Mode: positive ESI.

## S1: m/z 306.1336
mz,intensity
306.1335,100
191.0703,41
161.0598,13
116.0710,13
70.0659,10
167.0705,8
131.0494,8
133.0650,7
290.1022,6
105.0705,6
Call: Tentatively nesocodin (oxo-form), COC1=CC(=CC=CN2CCCC2C(=O)O)C=C(OC)C1=O (C16H19NO5, [M+H]+). Class: Carboxylic acids and derivatives. Estimated probability 0.58. CE 27.5.
Ranked candidates for C16H19NO5 [M+H]+: 0.58 nesocodin (oxo-form), COC1=CC(=CC=CN2CCCC2C(=O)O)C=C(OC)C1=O; 0.42 not listed
Peak assignments: 306.1335 = C16H20NO5+ precursor; 290.1022 = C15H16NO5+ loss of CH4; 191.0703 = C11H11O3+; 167.0705 = C9H11O3+; 161.0598 = C10H9O2+; 133.0650 = C9H9O+; 131.0494 = C9H7O+; 116.0710 = C5H10NO2+; 105.0705 = C8H9+; 70.0659 = C4H8N+

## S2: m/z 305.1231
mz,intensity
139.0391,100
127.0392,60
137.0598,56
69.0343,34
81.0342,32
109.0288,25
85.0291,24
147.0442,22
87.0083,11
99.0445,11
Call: Tentative formulas, best first: C13H21O8+ (75% of fragment height). If right, neutral C13H20O8, [M+H]+. Assuming C13H21O8+: main product ions: 147.0442 C9H7O2+, 139.0391 C7H7O3+, 137.0598 C8H9O2+, 127.0392 C6H7O3+, 109.0288 C6H5O2+, 99.0445 C5H7O2+, 87.0083 C3H3O3+, 85.0291 C4H5O2+, 81.0342 C5H5O+, 69.0343 C4H5O+. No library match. CE 27.5.

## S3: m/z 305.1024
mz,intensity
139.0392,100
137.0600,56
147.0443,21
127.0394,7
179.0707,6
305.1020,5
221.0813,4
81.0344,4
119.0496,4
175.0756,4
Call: Tentatively Symplocosidin, COc1cc(C2Oc3cc(O)cc(O)c3CC2O)ccc1O (C16H16O6, [M+H]+). Class: Flavonoids. Estimated probability 0.57. CE 27.5.
Ranked candidates for C16H16O6 [M+H]+: 0.57 Symplocosidin, COc1cc(C2Oc3cc(O)cc(O)c3CC2O)ccc1O; 0.10 4'-O-Methylcatechin, COc1ccc(C2Oc3cc(O)cc(O)c3CC2O)cc1O; 0.33 not listed
Peak assignments: 305.1020 = C16H17O6+ precursor; 221.0813 = C12H13O4+ loss of C4H4O2; 179.0707 = C10H11O3+; 147.0443 = C9H7O2+; 139.0392 = C7H7O3+; 137.0600 = C8H9O2+; 127.0394 = C6H7O3+; 81.0344 = C5H5O+

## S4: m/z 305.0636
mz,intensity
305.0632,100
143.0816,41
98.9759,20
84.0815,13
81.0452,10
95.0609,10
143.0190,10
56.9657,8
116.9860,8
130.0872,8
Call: By mass alone: 143.0816 C6H11N2O2+, 95.0609 C5H7N2+, 84.0815 C5H10N+, 81.0452 C4H5N2+. No confident formula. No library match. CE 27.5.

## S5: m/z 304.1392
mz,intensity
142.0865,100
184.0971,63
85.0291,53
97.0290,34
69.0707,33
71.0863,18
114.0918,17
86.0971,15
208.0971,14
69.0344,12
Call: C13H22NO7+; most likely C13H21NO7 as [M+H]+. No structure assigned. Estimated probability 0.80. CE 27.5.
Peak assignments: 208.0971 = C11H14NO3+ loss of C2H8O4; 184.0971 = C9H14NO3+; 142.0865 = C7H12NO2+; 114.0918 = C6H12NO+; 97.0290 = C5H5O2+; 86.0971 = C5H12N+; 85.0291 = C4H5O2+; 71.0863 = C5H11+; 69.0707 = C5H9+; 69.0344 = C4H5O+

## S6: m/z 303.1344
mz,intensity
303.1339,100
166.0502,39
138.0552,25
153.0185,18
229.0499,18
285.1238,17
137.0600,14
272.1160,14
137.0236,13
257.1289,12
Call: Tentative composition C16H19N2O4+. The call may need more than this one scan. Estimated probability 0.55. CE 27.5.
Peak assignments: 303.1339 = C16H19N2O4+ precursor; 285.1238 = C16H17N2O3+ loss of H2O; 272.1160 = C15H16N2O3+•; 257.1289 = C15H17N2O2+ loss of CH2O2; 229.0499 = C13H9O4+ loss of C3H10N2; 166.0502 = C8H8NO3+; 153.0185 = C7H5O4+; 138.0552 = C7H8NO2+; 137.0600 = C8H9O2+; 137.0236 = C7H5O3+

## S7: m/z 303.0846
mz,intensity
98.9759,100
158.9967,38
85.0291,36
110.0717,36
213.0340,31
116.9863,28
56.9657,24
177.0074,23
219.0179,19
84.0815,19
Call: By mass alone: 110.0717 C5H8N3+, 85.0291 C4H5O2+, 84.0815 C5H10N+. No confident formula. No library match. CE 27.5.

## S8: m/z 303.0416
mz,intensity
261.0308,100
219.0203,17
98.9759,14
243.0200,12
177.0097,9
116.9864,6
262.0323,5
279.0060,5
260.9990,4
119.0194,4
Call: Neutral losses: C2H2O to 261.0308, C2H4O2 to 243.0200. No confident formula. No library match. CE 27.5.

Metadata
Species named by the depositors: Zanthoxylum armatum
Mass spectrometer: Q Exactive
Title: Reference metabolome of Zanthoxylum armatum, several tissues, redundant spectra removed
